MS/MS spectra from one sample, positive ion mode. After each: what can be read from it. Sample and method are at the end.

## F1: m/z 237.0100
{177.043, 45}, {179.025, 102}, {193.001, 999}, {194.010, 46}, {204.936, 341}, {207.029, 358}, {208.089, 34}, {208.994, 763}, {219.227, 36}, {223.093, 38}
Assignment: Likely inorganic or metal-containing ion. A better scan would help confirm this. It comes off at 788 s.

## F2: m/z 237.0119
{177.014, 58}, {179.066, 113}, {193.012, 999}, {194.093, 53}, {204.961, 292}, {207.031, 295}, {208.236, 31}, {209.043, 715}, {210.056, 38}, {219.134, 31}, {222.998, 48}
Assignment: Likely inorganic or metal-containing ion. A better scan would help confirm this. It comes off at 789 s.

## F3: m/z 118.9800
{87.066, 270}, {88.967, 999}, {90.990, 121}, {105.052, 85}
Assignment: Likely inorganic or metal-containing ion. A better scan would help confirm this. It comes off at 790 s.

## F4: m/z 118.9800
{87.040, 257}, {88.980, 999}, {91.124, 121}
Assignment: Likely inorganic or metal-containing ion. A better scan would help confirm this. It comes off at 791 s.

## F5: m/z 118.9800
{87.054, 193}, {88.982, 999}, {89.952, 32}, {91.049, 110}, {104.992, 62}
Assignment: Likely inorganic or metal-containing ion. A better scan would help confirm this. It comes off at 793 s.

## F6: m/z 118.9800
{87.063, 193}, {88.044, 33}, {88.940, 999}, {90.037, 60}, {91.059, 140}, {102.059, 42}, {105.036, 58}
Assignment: Likely inorganic or metal-containing ion. A better scan would help confirm this. It comes off at 794 s.

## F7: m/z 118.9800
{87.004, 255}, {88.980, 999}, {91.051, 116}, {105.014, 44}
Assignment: Likely inorganic or metal-containing ion. A better scan would help confirm this. It comes off at 795 s.

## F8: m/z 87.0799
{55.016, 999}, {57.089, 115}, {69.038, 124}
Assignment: Ion formula C5H11O+; adduct and structure open. A better scan would help confirm this. Some main peaks are unassigned, so the spectrum may be mixed. It comes off at 798 s.

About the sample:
Species: Homo sapiens
MS platform: LTQ Orbitrap Velos (Thermo Scientific)
Preparation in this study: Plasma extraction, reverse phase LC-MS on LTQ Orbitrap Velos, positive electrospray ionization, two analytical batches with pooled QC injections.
This injection: material: maternal plasma
Project: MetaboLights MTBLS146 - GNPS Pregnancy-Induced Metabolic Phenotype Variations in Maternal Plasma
